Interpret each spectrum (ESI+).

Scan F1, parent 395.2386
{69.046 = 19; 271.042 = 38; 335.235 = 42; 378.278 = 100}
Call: Best ion formula, uncertain: C20H36NaO6+. This ion alone may not settle the call. tR 1522 s.

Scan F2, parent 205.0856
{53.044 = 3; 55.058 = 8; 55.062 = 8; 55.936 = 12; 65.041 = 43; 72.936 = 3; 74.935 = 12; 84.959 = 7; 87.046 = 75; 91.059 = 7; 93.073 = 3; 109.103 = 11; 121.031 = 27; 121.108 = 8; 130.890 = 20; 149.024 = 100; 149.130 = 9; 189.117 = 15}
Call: Best ion formula, uncertain: C12H13O3+. This scan alone may not settle the call. Much of the strong signal is not assigned to this ion. tR 1523 s.

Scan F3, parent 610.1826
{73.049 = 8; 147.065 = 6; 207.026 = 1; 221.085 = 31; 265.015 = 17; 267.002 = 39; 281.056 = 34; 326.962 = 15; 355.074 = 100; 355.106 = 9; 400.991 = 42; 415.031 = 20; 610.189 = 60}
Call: Likely siloxane background ion. tR 1523 s.

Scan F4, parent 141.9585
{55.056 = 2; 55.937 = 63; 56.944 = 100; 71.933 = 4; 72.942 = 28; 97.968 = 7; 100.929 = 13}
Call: Likely inorganic or metal-containing ion. tR 1526 s.

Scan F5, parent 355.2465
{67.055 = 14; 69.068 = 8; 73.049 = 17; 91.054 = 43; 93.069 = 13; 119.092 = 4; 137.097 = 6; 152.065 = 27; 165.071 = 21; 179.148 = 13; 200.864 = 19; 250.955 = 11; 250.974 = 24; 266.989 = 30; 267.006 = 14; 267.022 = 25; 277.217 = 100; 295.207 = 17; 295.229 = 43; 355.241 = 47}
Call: Best ion formula, uncertain: C20H35O5+. tR 1529 s.
Fragment ions: 67.055 = C5H7+; 91.054 = C7H7+; 93.069 = C7H9+; 137.097 = C9H13O+; 165.071 = C13H9+ (C7H26O5 lost); 277.217 = C18H29O2+ (C2H6O3 lost); 295.229 = C18H31O3+ (C2H4O2 lost)

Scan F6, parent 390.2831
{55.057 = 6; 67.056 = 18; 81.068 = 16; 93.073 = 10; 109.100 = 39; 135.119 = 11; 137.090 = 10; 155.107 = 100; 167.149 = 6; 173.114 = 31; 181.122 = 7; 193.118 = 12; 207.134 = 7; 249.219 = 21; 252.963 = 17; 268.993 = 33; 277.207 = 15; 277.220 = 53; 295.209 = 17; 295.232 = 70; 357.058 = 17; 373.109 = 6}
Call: Ion formula C20H40NO6+; adduct and structure open. This scan alone may not settle the call. Much of the strong signal is not assigned to this ion. tR 1529 s.

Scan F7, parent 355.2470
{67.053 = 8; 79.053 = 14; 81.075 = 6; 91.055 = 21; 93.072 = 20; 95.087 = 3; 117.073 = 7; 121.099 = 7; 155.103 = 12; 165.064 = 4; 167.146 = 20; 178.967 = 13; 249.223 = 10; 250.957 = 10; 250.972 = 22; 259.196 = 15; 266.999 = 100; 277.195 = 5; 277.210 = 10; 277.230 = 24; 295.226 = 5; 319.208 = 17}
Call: Best ion formula, uncertain: C20H35O5+. This scan alone may not settle the call. Much of the strong signal is not assigned to this ion. tR 1531 s.

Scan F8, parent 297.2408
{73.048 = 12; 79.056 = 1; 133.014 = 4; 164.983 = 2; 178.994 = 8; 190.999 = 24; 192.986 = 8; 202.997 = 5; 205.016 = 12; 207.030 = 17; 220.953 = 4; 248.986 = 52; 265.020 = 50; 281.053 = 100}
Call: Likely siloxane background ion. tR 1532 s.

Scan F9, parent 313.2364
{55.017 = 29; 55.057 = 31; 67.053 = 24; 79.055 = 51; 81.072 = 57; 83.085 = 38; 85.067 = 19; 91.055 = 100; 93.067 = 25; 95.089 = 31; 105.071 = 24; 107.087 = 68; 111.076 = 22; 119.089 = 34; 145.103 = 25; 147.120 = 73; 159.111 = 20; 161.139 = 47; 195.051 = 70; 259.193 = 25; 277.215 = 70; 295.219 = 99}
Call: Ion C18H33O4+, likely [M+H]+ of C18H32O4; structure open. Much of the strong signal is not assigned to this ion. tR 1534 s.

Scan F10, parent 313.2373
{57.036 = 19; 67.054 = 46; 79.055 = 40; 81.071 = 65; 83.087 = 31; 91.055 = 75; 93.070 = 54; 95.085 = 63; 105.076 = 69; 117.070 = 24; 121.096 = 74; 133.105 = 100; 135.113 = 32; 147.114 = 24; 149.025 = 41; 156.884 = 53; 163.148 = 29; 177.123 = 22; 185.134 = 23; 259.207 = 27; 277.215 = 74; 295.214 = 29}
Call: Ion formula C18H33O4+; adduct and structure open. Much of the strong signal is not assigned to this ion. tR 1537 s.

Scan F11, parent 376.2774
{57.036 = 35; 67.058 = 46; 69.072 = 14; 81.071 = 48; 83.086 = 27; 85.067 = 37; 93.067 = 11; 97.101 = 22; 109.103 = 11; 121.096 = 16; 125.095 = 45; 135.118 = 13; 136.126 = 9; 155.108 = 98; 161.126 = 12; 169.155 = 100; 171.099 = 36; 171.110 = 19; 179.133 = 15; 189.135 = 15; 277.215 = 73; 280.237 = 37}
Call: By mass alone: 155.108 C9H15O2+, 135.118 C10H15+, 97.101 C7H13+, 83.086 C6H11+. tR 1543 s.

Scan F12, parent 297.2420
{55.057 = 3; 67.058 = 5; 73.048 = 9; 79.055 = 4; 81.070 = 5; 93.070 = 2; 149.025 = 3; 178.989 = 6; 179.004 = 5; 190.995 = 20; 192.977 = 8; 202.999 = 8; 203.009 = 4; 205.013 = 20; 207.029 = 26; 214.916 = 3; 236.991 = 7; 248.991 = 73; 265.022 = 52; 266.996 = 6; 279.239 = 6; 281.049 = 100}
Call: Likely siloxane background ion. tR 1544 s.

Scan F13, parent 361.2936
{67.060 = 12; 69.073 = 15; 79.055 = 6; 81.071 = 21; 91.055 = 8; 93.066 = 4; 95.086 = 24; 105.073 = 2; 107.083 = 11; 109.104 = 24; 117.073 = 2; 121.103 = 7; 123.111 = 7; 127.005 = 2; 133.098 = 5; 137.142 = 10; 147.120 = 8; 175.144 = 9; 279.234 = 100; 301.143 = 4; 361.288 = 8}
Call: Best ion formula, uncertain: C20H41O5+. tR 1551 s.

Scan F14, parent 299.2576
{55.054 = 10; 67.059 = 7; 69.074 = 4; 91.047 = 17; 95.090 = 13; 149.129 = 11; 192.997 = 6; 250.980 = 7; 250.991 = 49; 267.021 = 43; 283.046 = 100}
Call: Best ion formula, uncertain: C18H35O3+. Much of the strong signal is not assigned to this ion. tR 1558 s.

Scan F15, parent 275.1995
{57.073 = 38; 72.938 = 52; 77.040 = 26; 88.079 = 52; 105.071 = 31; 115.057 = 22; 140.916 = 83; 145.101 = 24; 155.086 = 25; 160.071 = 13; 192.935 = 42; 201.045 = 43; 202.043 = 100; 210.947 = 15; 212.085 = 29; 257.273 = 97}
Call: Best ion formula, uncertain: C18H27O2+. tR 1561 s.

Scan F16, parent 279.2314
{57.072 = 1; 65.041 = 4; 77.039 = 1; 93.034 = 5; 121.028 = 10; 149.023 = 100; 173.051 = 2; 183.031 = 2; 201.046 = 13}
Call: Best ion formula, uncertain: C18H31O2+. May be an in-source fragment. Much of the strong signal is not assigned to this ion. tR 1570 s.

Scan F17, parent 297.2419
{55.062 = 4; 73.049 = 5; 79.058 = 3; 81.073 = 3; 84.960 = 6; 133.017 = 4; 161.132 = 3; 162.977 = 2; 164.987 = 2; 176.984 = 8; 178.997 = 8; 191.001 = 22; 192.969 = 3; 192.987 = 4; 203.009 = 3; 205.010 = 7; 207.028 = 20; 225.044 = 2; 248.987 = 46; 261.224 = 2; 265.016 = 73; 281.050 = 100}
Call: Likely siloxane background ion. tR 1570 s.

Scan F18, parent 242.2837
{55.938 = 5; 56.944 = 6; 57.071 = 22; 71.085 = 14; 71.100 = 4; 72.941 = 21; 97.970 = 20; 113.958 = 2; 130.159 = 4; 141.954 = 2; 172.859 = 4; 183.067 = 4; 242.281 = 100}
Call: By mass alone: 130.159 C8H20N+, 71.085 C5H11+. tR 1571 s.

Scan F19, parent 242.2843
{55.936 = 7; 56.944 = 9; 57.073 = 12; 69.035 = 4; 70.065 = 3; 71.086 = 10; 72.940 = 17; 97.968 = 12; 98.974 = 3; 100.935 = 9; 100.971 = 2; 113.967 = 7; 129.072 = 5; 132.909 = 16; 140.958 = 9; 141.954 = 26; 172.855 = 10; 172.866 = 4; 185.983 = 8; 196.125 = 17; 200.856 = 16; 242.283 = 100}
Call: Ion formula C16H36N+; adduct and structure open. This scan alone may not settle the call. Much of the strong signal is not assigned to this ion. tR 1574 s.

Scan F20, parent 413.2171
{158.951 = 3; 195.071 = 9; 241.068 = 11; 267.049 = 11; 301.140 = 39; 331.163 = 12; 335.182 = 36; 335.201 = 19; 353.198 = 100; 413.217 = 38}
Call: Best ion formula, uncertain: C22H29N4O4+. tR 1575 s.
Fragment ions: 331.163 = C18H23N2O4+ (C4H6N2 lost); 335.182 = C17H25N3O4+•; 335.201 = C21H25N3O+•; 353.198 = C20H25N4O2+ (C2H4O2 lost); 413.217 = C22H29N4O4+ precursor

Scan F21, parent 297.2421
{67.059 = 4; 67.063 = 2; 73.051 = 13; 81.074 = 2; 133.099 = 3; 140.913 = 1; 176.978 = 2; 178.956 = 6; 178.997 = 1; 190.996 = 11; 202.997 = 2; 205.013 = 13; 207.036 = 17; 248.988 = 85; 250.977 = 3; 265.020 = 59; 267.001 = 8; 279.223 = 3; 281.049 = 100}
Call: Likely siloxane background ion. tR 1577 s.

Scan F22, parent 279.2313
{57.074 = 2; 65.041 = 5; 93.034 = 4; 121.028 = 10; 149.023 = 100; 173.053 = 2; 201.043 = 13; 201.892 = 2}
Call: Best ion formula, uncertain: C18H31O2+. This spectrum alone may not be enough to confirm it. Much of the strong signal is not assigned to this ion. tR 1578 s.

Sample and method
Source given for the study: vinegar
Instrument: Agilent 5977B,  TripleTOF5600
Material: commercial vinegar
Project: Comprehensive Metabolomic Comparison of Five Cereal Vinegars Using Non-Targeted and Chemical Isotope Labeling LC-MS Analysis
Tags: GC-MS, LC-MS
